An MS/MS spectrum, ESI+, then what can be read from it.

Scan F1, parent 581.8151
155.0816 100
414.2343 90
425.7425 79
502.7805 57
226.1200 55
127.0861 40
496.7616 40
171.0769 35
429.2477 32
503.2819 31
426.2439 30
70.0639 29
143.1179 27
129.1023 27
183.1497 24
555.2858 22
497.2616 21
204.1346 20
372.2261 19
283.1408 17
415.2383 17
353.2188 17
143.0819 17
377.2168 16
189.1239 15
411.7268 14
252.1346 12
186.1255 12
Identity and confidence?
By mass alone: 70.0639 C4H8N+. No confident formula. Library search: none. RT 2.8 min.

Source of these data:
Sample origin: Acinonyx jubatus
MS platform: maXis
Study design: Fecal metabolomics of captive cheetahs, some with cheetah liver necrosis syndrome, during a diet change, plus diet and environmental samples.
Study: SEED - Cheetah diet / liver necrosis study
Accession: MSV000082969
